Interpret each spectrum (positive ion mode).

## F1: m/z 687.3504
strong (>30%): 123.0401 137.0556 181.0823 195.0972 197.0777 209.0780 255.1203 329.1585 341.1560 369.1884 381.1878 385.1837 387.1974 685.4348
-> Formula candidates: C39H52NaO9+, score 0.10. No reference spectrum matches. RT 12.7 min.

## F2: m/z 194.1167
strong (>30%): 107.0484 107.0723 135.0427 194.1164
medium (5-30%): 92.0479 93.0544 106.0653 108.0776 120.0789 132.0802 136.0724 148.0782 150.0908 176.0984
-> C11H16NO2+; most likely C11H15NO2 as [M+H]+. No structure assigned. RT 0.3 min.
Fragment ions: 194.1164 precursor | 150.0908 C9H12NO+ (C2H4O lost) | 135.0427 C8H7O2+ (C3H9N lost) | 132.0802 C9H10N+ (C2H6O2 lost) | 107.0723 C7H9N+• | 107.0484 C7H7O+ (C4H9NO lost) | 106.0653 C7H8N+ (C4H8O2 lost)

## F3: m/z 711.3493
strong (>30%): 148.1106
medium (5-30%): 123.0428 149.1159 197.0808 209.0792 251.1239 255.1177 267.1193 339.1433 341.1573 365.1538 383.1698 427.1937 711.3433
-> Tentative composition C39H47N6O7+. RT 4.5 min.
Fragment ions: 711.3433 precursor | 383.1698 C20H23N4O4+ | 365.1538 C15H21N6O5+ | 148.1106 C10H14N+

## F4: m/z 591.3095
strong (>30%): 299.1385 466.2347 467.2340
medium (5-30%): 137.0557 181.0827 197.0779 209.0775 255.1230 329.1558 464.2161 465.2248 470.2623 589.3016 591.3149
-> Tentative composition C33H41N4O6+. What was isolated is the M+2 isotope of that ion. RT 5.2 min.

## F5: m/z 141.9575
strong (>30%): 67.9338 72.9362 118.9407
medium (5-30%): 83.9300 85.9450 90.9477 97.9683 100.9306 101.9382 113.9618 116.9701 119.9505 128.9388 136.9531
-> Reads as inorganic or metal-containing ion. RT 13.3 min.

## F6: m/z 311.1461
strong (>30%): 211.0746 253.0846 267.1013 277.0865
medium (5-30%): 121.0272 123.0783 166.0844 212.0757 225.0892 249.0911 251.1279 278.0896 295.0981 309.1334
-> No confident formula. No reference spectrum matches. RT 3.9 min.

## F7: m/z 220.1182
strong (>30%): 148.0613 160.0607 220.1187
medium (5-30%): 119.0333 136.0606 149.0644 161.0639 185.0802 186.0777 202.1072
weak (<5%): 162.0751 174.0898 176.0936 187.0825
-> Tentatively Zeatin, CC(=CCNc1nc[nH]c2ncnc1-2)CO (C10H13N5O, [M+H]+). Likely class: Imidazopyrimidines. RT 0.3 min.
Fragment ions: 220.1187 precursor | 202.1072 C10H12N5+ (H2O lost) | 185.0802 C10H9N4+ (H2O + NH3 lost) | 160.0607 C7H6N5+ (C3H8O lost) | 148.0613 C6H6N5+ (C4H8O lost) | 136.0606 C5H6N5+ (C5H8O lost)
Structure candidates for C10H13N5O [M+H]+, most likely first: Zeatin, CC(=CCNc1nc[nH]c2ncnc1-2)CO: 52% | CC1(C)OC1CNc1ncnc2nc[nH]c12 (in silico): 7% | 3-ethyl-1-(7H-purin-6-yl)azetidin-3-ol, CCC1(O)CN(c2ncnc3nc[nH]c23)C1: 4% | other: 37%

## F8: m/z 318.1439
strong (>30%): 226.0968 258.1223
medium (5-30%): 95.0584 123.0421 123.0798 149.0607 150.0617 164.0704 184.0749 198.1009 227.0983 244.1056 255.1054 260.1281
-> Tentative composition C16H20N3O4+. RT 3.4 min.
Fragment ions: 258.1223 C14H16N3O2+ (C2H4O2 lost) | 244.1056 C13H14N3O2+ (C3H6O2 lost) | 226.0968 C13H12N3O+ (C3H8O3 lost) | 198.1009 C12H12N3+ | 184.0749 C12H10NO+ | 164.0704 C9H10NO2+

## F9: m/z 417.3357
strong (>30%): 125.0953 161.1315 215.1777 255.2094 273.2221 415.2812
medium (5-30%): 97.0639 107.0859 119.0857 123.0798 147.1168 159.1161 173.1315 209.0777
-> C27H45O3+; most likely C27H44O3 as [M+H]+. No structure assigned. RT 6.4 min.
Fragment ions: 255.2094 C19H27+ | 215.1777 C16H23+ | 173.1315 C13H17+ | 161.1315 C12H17+ | 159.1161 C12H15+ | 147.1168 C11H15+ | 125.0953 C8H13O+ | 119.0857 C9H11+ | 97.0639 C6H9O+

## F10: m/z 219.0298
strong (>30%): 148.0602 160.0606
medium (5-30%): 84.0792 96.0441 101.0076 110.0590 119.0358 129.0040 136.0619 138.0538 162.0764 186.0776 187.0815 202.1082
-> No confident formula. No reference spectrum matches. RT 0.3 min.

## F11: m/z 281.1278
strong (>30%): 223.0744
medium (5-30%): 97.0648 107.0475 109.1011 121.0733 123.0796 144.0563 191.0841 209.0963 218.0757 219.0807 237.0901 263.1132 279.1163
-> Tentative composition C17H17N2O2+. RT 4.1 min.
Fragment ions: 237.0901 C16H13O2+ (CH4N2 lost) | 223.0744 C15H11O2+ (C2H6N2 lost) | 191.0841 C15H11+ (C2H6N2O2 lost) | 107.0475 C7H7O+ | 97.0648 C6H9O+

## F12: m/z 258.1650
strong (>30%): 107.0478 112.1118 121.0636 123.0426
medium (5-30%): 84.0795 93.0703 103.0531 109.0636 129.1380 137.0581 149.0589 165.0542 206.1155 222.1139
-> Fragments with one fitting formula: 112.1118 C7H14N+, 93.0703 C7H9+. No confident formula. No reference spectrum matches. RT 3.1 min.

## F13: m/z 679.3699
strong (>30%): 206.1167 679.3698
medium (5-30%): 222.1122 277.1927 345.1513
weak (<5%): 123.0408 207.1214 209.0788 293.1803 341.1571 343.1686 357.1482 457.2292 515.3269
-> Formula candidates: C37H51N4O8+, score 0.12. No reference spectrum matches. RT 4.0 min.

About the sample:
Species named by the depositors: Homo sapiens
Acquired on: maXis
Extract: ethanol
Method: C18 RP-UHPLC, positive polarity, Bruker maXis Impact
Title: CIAO C18-LC-MS/MS Positive Polarity
